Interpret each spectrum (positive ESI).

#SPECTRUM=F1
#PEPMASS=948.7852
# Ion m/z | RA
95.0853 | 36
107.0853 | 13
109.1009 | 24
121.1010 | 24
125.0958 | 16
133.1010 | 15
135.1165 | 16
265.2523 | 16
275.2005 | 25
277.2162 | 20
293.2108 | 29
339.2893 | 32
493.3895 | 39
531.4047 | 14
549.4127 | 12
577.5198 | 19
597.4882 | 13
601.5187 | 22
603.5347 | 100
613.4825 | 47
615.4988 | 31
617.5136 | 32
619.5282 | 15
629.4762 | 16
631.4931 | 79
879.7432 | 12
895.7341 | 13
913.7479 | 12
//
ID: Best ion formula, uncertain: C57H106NO9+. tR 9.3 min. Energy setting: 35.
Assigned peaks: 913.7479 C57H101O8+ loss of H2O + NH3; 895.7341 C57H99O7+ loss of 2 H2O + NH3; 631.4931 C39H67O6+; 619.5282 C39H71O5+; 617.5136 C39H69O5+; 615.4988 C39H67O5+; 603.5347 C39H71O4+; 601.5187 C39H69O4+; 577.5198 C37H69O4+; 549.4127 C33H57O6+; 531.4047 C33H55O5+; 493.3895 C30H53O5+; 339.2893 C21H39O3+; 293.2108 C18H29O3+; 277.2162 C18H29O2+; 275.2005 C18H27O2+; 265.2523 C18H33O+; 125.0958 C8H13O+; 109.1009 C8H13+; 107.0853 C8H11+; 95.0853 C7H11+

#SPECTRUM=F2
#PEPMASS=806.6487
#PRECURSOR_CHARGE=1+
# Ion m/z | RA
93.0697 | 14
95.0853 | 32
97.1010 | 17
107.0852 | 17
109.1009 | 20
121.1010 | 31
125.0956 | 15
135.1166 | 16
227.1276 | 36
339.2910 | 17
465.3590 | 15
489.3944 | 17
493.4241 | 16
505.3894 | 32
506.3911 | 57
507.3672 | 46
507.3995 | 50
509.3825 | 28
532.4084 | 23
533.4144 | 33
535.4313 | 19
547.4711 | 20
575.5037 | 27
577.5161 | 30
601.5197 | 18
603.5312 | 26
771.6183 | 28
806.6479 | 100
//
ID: Likely the lipid HexCer 40:1;O2 (C46H89NO8, [M+Na]+). Another ion of the same compound would help confirm this. The spectrum may be mixed. tR 9.3 min. Energy setting: 35.
Assigned peaks: 806.6479 C46H89NNaO8+ precursor; 575.5037 C37H67O4+; 535.4313 C31H60NaO5+; 533.4144 C31H58NaO5+; 507.3995 C29H56NaO5+; 339.2910 C24H37N+•; 227.1276 C12H19O4+; 125.0956 C8H13O+; 109.1009 C8H13+; 107.0852 C8H11+; 97.1010 C7H13+; 95.0853 C7H11+; 93.0697 C7H9+

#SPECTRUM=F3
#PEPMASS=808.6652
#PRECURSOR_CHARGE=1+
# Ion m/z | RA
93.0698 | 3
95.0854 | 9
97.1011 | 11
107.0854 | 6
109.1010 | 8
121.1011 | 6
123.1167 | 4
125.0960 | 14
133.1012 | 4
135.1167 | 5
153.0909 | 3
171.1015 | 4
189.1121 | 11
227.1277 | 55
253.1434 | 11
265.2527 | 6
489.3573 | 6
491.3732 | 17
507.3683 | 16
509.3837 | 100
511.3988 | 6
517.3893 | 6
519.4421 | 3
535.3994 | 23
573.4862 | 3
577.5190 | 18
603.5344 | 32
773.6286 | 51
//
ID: Best ion formula, uncertain: C48H90NO8+. tR 9.3 min. Energy setting: 35.
Assigned peaks: 773.6286 C48H85O7+ loss of H2O + NH3; 603.5344 C39H71O4+; 577.5190 C37H69O4+; 535.3994 C32H55O6+; 511.3988 C30H55O6+; 509.3837 C30H53O6+; 507.3683 C30H51O6+; 491.3732 C30H51O5+; 265.2527 C18H33O+; 253.1434 C14H21O4+; 227.1277 C12H19O4+; 189.1121 C9H17O4+; 125.0960 C8H13O+; 109.1010 C8H13+; 107.0854 C8H11+; 97.1011 C7H13+; 95.0854 C7H11+

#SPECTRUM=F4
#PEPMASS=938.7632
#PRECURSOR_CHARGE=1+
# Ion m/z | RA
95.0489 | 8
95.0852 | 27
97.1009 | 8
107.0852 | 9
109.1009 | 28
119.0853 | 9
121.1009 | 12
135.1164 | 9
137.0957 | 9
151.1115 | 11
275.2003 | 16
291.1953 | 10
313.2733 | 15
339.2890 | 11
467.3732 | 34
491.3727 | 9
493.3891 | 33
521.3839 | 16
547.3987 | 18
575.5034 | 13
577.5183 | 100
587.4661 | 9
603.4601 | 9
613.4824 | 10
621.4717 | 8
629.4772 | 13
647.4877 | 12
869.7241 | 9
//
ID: Fragments with one fitting formula: 151.1115 C10H15O+, 137.0957 C9H13O+, 119.0853 C9H11+, 109.1009 C8H13+, 107.0852 C8H11+, 97.1009 C7H13+, 95.0852 C7H11+, 95.0489 C6H7O+. Formula: undetermined. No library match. tR 9.3 min. Energy setting: 35.

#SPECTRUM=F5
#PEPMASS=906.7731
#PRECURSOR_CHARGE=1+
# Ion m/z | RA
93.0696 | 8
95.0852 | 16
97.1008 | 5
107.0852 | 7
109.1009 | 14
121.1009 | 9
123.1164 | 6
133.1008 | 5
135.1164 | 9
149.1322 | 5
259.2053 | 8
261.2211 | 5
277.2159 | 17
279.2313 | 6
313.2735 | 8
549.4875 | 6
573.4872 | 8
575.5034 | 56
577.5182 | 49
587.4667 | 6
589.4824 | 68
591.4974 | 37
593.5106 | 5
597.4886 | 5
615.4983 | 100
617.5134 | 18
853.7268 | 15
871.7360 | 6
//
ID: Best ion formula, uncertain: C55H104NO8+. Likely class: Glycerolipids. tR 9.3 min. Energy setting: 35.
Assigned peaks: 871.7360 C55H99O7+ loss of H2O + NH3; 853.7268 C55H97O6+ loss of 2 H2O + NH3; 617.5134 C39H69O5+; 593.5106 C37H69O5+; 591.4974 C37H67O5+; 589.4824 C37H65O5+; 577.5182 C37H69O4+; 575.5034 C37H67O4+; 573.4872 C37H65O4+; 549.4875 C35H65O4+; 313.2735 C19H37O3+; 279.2313 C18H31O2+; 277.2159 C18H29O2+; 261.2211 C18H29O+; 259.2053 C18H27O+; 149.1322 C11H17+; 123.1164 C9H15+; 109.1009 C8H13+; 107.0852 C8H11+; 97.1008 C7H13+; 95.0852 C7H11+; 93.0696 C7H9+

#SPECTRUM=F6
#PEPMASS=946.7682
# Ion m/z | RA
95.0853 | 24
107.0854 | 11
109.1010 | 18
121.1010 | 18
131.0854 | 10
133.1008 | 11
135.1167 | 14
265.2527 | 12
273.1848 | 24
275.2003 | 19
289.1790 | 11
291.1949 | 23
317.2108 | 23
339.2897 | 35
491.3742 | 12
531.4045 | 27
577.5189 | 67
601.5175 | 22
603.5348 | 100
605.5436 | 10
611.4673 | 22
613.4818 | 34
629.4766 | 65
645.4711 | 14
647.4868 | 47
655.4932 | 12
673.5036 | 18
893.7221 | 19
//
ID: Best ion formula, uncertain: C55H105NNaO9+. Another ion of the same compound would help confirm this. tR 9.3 min. Energy setting: 35.
Assigned peaks: 647.4868 C37H68NaO7+; 645.4711 C37H66NaO7+; 629.4766 C37H66NaO6+; 613.4818 C37H66NaO5+; 603.5348 C39H71O4+; 577.5189 C37H69O4+; 339.2897 C21H39O3+; 317.2108 C20H29O3+; 291.1949 C18H27O3+; 289.1790 C18H25O3+; 275.2003 C18H27O2+; 273.1848 C18H25O2+; 265.2527 C18H33O+; 131.0854 C10H11+; 109.1010 C8H13+; 107.0854 C8H11+; 95.0853 C7H11+

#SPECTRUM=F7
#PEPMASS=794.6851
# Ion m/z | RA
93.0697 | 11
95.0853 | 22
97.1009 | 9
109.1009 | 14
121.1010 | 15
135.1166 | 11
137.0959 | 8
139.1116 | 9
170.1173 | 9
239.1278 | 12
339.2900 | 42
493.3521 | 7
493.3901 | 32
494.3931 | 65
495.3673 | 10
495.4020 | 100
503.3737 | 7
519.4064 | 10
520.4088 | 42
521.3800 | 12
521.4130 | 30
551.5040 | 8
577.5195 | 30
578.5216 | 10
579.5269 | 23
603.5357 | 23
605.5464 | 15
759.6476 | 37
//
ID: Best ion formula, uncertain: C48H92NO7+. tR 9.3 min. Energy setting: 35.
Assigned peaks: 759.6476 C48H87O6+ loss of H2O + NH3; 605.5464 C39H73O4+ loss of C9H19NO3; 603.5357 C39H71O4+ loss of C9H21NO3; 577.5195 C37H69O4+; 551.5040 C35H67O4+; 495.4020 C30H55O5+; 495.3673 C29H51O6+; 493.3901 C30H53O5+; 339.2900 C21H39O3+; 239.1278 C13H19O4+; 170.1173 C9H16NO2+; 139.1116 C9H15O+; 137.0959 C9H13O+; 109.1009 C8H13+; 97.1009 C7H13+; 95.0853 C7H11+; 93.0697 C7H9+

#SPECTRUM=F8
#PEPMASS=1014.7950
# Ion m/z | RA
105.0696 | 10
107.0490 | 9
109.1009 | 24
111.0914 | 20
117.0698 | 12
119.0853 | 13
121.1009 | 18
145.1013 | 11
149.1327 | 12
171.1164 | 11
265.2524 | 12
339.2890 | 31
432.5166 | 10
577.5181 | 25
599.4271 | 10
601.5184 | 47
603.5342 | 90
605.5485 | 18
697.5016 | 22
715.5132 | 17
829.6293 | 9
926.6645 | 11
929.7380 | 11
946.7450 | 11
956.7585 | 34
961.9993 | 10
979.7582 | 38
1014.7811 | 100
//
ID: Losses from the precursor: H2O + NH3 to 979.7582. Fragments with one fitting formula: 171.1164 C13H15+, 149.1327 C11H17+, 145.1013 C11H13+, 119.0853 C9H11+, 117.0698 C9H9+, 111.0914 C6H11N2+, 109.1009 C8H13+, 107.0490 C7H7O+, 105.0696 C8H9+. Formula: undetermined. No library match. tR 9.3 min. Energy setting: 35.

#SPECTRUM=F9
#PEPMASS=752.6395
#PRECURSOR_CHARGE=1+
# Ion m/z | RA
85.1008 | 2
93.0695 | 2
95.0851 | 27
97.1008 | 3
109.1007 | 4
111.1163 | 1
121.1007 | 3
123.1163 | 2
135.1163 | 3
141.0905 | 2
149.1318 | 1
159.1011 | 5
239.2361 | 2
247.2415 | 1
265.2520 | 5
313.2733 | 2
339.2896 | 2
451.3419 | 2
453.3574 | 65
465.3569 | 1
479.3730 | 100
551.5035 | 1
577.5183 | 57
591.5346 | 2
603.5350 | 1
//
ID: Best ion formula, uncertain: C45H86NO7+. tR 9.3 min. Energy setting: 35.
Assigned peaks: 577.5183 C37H69O4+ loss of C8H17NO3; 479.3730 C29H51O5+; 453.3574 C27H49O5+; 265.2520 C18H33O+; 159.1011 C8H15O3+; 109.1007 C8H13+; 95.0851 C7H11+

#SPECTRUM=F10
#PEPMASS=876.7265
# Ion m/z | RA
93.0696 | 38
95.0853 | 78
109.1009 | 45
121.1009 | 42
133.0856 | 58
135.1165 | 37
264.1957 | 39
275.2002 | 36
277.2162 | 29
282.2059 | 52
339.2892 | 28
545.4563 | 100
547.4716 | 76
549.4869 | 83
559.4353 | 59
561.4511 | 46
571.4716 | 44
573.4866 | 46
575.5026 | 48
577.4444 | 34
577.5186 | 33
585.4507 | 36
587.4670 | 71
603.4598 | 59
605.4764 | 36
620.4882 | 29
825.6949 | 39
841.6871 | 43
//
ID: Best ion formula, uncertain: C53H98NO8+. tR 9.3 min. Energy setting: 35.
Assigned peaks: 841.6871 C53H93O7+ loss of H2O + NH3; 620.4882 C37H66NO6+; 605.4764 C37H65O6+; 603.4598 C37H63O6+; 587.4670 C37H63O5+; 577.5186 C37H69O4+; 577.4444 C35H61O6+; 575.5026 C37H67O4+; 573.4866 C37H65O4+; 571.4716 C37H63O4+; 561.4511 C35H61O5+; 559.4353 C35H59O5+; 549.4869 C35H65O4+; 547.4716 C35H63O4+; 545.4563 C35H61O4+; 339.2892 C21H39O3+; 282.2059 C16H28NO3+; 277.2162 C18H29O2+; 275.2002 C18H27O2+; 264.1957 C16H26NO2+; 109.1009 C8H13+; 95.0853 C7H11+; 93.0696 C7H9+

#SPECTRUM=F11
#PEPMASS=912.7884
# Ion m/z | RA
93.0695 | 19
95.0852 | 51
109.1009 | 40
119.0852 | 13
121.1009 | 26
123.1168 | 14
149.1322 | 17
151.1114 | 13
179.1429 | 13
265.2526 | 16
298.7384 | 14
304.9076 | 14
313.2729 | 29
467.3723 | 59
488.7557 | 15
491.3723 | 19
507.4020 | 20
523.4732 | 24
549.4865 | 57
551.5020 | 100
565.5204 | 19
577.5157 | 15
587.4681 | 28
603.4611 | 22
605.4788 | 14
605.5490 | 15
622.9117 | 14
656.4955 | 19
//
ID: Fragments with one fitting formula: 151.1114 C10H15O+, 149.1322 C11H17+, 123.1168 C9H15+, 119.0852 C9H11+, 109.1009 C8H13+, 95.0852 C7H11+, 93.0695 C7H9+. Formula: undetermined. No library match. tR 9.3 min. Energy setting: 35.

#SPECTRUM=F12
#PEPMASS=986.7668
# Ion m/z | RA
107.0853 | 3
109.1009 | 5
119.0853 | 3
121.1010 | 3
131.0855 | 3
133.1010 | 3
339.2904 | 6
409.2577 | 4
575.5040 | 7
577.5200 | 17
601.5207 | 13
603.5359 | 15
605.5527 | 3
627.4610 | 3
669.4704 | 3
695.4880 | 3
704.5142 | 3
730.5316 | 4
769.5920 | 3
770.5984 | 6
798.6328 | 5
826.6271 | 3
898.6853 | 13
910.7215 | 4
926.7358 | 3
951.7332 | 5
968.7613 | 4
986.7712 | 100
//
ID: Fragments with one fitting formula: 131.0855 C10H11+, 119.0853 C9H11+, 109.1009 C8H13+, 107.0853 C8H11+. Formula: undetermined. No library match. tR 9.3 min. Energy setting: 35.

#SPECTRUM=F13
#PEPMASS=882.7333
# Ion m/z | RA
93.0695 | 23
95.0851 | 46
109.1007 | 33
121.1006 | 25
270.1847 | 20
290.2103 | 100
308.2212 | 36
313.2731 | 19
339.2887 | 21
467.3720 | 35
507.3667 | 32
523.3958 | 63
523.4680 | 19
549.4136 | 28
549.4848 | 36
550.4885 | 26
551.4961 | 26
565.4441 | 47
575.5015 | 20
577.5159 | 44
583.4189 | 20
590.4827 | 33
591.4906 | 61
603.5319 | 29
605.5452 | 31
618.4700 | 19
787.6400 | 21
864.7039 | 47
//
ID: Fragments with one fitting formula: 109.1007 C8H13+, 95.0851 C7H11+, 93.0695 C7H9+. Formula: undetermined. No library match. tR 9.3 min. Energy setting: 35.

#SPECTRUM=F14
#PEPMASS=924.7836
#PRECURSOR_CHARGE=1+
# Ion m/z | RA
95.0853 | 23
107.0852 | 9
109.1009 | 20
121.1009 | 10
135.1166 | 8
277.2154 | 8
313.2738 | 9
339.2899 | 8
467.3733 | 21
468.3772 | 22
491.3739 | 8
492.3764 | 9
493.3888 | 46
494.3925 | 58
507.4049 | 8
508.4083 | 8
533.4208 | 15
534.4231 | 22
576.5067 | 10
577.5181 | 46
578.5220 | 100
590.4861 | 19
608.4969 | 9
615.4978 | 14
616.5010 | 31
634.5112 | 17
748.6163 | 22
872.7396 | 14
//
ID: Best ion formula, uncertain: C55H106NO9+. A better scan would help confirm this. tR 9.3 min. Energy setting: 35.

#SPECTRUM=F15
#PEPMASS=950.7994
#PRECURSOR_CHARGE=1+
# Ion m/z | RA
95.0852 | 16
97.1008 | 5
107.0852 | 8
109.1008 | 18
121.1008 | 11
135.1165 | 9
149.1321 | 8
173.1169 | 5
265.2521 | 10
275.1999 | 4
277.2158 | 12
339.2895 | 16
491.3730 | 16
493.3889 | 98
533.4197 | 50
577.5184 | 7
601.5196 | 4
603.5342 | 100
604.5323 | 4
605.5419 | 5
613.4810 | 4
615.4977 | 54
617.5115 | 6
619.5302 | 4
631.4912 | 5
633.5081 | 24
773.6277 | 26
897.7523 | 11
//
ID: Best ion formula, uncertain: C57H108NO9+. tR 9.3 min. Energy setting: 35.
Assigned peaks: 897.7523 C57H101O7+ loss of 2 H2O + NH3; 633.5081 C39H69O6+; 617.5115 C39H69O5+; 603.5342 C39H71O4+; 601.5196 C39H69O4+; 577.5184 C37H69O4+; 533.4197 C33H57O5+; 493.3889 C30H53O5+; 491.3730 C30H51O5+; 339.2895 C21H39O3+; 277.2158 C18H29O2+; 275.1999 C18H27O2+; 265.2521 C18H33O+; 173.1169 C9H17O3+; 149.1321 C11H17+; 109.1008 C8H13+; 107.0852 C8H11+; 97.1008 C7H13+; 95.0852 C7H11+

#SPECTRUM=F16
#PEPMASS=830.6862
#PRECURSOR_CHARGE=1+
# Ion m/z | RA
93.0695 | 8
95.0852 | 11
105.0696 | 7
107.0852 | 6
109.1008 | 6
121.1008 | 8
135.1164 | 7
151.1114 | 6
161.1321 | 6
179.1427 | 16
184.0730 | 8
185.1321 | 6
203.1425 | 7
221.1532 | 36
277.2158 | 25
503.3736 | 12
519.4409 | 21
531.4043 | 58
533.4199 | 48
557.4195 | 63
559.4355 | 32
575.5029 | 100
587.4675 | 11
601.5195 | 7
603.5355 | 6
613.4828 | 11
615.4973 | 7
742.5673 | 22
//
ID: Likely formula C51H88O7 ([M+NH4]+, ion C51H92NO7+). tR 9.3 min. Energy setting: 35.
Assigned peaks: 615.4973 C39H67O5+; 613.4828 C39H65O5+; 603.5355 C39H71O4+; 601.5195 C39H69O4+; 587.4675 C37H63O5+; 575.5029 C37H67O4+; 559.4355 C35H59O5+; 557.4195 C35H57O5+; 533.4199 C33H57O5+; 531.4043 C33H55O5+; 519.4409 C33H59O4+; 503.3736 C31H51O5+; 277.2158 C18H29O2+; 221.1532 C14H21O2+; 203.1425 C14H19O+; 185.1321 C14H17+; 179.1427 C12H19O+; 161.1321 C12H17+; 151.1114 C10H15O+; 109.1008 C8H13+; 107.0852 C8H11+; 105.0696 C8H9+; 95.0852 C7H11+; 93.0695 C7H9+

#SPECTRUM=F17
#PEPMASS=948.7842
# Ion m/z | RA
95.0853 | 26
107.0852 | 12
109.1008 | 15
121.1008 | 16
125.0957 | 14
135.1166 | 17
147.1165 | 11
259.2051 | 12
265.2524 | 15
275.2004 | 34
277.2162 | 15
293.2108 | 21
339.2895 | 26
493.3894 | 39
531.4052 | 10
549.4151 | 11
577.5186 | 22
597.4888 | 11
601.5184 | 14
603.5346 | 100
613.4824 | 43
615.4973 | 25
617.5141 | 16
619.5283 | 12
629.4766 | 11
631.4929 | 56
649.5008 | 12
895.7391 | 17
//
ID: Best ion formula, uncertain: C57H106NO9+. tR 9.4 min. Energy setting: 35.
Assigned peaks: 895.7391 C57H99O7+ loss of 2 H2O + NH3; 649.5008 C39H69O7+; 631.4929 C39H67O6+; 619.5283 C39H71O5+; 617.5141 C39H69O5+; 615.4973 C39H67O5+; 603.5346 C39H71O4+; 601.5184 C39H69O4+; 577.5186 C37H69O4+; 549.4151 C33H57O6+; 531.4052 C33H55O5+; 493.3894 C30H53O5+; 339.2895 C21H39O3+; 293.2108 C18H29O3+; 277.2162 C18H29O2+; 275.2004 C18H27O2+; 265.2524 C18H33O+; 259.2051 C18H27O+; 147.1165 C11H15+; 125.0957 C8H13O+; 109.1008 C8H13+; 107.0852 C8H11+; 95.0853 C7H11+

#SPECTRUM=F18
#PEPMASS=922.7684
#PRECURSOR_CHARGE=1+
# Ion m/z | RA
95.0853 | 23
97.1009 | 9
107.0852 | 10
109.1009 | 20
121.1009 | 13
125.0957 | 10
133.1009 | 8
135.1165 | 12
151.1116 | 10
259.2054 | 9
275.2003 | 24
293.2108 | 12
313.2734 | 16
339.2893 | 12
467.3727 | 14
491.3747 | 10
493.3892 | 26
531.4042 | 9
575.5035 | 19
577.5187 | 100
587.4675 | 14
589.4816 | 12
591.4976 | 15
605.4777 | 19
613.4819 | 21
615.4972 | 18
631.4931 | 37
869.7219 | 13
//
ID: Likely formula C55H100O9 ([M+NH4]+, ion C55H104NO9+). tR 9.4 min. Energy setting: 35.
Assigned peaks: 869.7219 C55H97O7+ loss of 2 H2O + NH3; 605.4777 C37H65O6+; 591.4976 C37H67O5+; 589.4816 C37H65O5+; 577.5187 C37H69O4+; 575.5035 C37H67O4+; 493.3892 C30H53O5+; 491.3747 C33H49NO2+•; 467.3727 C28H51O5+; 339.2893 C21H39O3+; 313.2734 C19H37O3+; 293.2108 C18H29O3+; 275.2003 C18H27O2+; 259.2054 C18H27O+; 151.1116 C10H15O+; 125.0957 C8H13O+; 109.1009 C8H13+; 107.0852 C8H11+; 97.1009 C7H13+; 95.0853 C7H11+

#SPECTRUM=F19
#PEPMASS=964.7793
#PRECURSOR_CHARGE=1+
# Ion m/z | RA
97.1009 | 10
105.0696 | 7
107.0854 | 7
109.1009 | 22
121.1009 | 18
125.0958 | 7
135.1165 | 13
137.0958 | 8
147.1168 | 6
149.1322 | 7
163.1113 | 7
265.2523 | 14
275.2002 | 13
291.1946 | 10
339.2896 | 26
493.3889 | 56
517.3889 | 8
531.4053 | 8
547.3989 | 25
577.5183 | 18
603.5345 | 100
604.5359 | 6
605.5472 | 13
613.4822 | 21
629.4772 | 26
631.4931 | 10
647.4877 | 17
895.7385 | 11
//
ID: Fragments with one fitting formula: 163.1113 C11H15O+, 149.1322 C11H17+, 147.1168 C11H15+, 137.0958 C9H13O+, 125.0958 C8H13O+, 109.1009 C8H13+, 107.0854 C8H11+, 105.0696 C8H9+, 97.1009 C7H13+. Formula: undetermined. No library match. tR 9.4 min. Energy setting: 35.

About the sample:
Source: Homo sapiens
Acquired on: Obitrap ID-X Tribrid
Sample: time: 872 days post-mortem; clinical group: deceased body donor; decomposition stage: Skeletonised; material: tibial bone; method: reversed-phase C18, positive ESI, lipidomics
Title: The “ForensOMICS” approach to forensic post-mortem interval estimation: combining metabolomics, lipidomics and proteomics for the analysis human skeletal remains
